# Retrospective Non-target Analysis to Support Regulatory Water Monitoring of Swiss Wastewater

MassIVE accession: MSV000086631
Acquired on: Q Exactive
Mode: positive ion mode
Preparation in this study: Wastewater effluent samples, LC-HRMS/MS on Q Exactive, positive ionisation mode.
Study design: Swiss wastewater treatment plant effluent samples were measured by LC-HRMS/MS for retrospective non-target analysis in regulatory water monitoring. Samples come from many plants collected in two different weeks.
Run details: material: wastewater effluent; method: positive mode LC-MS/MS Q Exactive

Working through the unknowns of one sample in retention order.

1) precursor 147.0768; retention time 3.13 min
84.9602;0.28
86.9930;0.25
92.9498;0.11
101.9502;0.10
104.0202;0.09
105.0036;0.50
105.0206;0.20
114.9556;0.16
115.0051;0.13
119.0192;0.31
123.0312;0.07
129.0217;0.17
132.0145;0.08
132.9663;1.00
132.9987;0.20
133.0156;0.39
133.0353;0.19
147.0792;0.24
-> Ion formula C5H11N2O3+; adduct and structure open. A better scan would help confirm this. Much of the strong signal is not assigned to this ion.

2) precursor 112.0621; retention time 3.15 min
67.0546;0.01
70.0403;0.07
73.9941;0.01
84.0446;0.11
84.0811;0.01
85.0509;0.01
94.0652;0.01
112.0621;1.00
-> Ion formula C3H6N5+; adduct and structure open. A better scan would help confirm this.

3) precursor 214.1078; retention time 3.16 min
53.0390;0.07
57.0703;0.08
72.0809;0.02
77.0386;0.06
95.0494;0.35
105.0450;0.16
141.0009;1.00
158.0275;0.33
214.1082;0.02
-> Best ion formula, uncertain: C10H16NO4+. This spectrum alone may not be enough to confirm it. Much of the strong signal is not assigned to this ion.

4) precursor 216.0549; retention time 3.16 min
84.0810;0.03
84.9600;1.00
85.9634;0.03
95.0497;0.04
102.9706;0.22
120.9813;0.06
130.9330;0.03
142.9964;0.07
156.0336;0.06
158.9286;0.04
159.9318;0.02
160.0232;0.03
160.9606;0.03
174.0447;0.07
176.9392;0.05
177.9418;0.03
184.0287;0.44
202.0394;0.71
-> Probably not a sample metabolite as such: calcium adduct ion, CaC7H14NO4+.

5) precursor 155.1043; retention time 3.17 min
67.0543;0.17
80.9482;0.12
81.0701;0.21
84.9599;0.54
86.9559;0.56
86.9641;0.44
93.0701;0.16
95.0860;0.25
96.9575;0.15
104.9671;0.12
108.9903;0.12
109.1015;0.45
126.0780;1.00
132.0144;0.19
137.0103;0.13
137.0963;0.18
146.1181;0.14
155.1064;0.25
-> Fragments with one fitting formula: 81.0701 C6H9+.

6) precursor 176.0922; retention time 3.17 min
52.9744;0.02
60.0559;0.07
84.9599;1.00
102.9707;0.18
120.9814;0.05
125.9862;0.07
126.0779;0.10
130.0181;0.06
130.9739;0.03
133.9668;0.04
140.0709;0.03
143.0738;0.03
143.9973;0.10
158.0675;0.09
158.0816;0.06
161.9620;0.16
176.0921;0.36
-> Ion formula C7H14NO4+; adduct and structure open. A better scan would help confirm this. Much of the strong signal is not assigned to this ion.

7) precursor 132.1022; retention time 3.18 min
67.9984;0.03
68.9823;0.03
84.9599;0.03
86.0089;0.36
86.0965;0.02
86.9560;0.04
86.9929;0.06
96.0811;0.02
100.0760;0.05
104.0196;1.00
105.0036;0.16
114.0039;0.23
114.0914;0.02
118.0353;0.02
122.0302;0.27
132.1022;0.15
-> Ion formula C6H14NO2+; adduct and structure open. Much of the strong signal is not assigned to this ion.

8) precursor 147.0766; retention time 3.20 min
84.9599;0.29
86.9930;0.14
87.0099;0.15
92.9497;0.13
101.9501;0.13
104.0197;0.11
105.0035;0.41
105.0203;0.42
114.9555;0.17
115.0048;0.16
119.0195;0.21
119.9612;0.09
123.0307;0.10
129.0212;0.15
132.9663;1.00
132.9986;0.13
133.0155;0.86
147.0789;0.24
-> Ion formula C5H11N2O3+; adduct and structure open. A better scan would help confirm this. Much of the strong signal is not assigned to this ion.
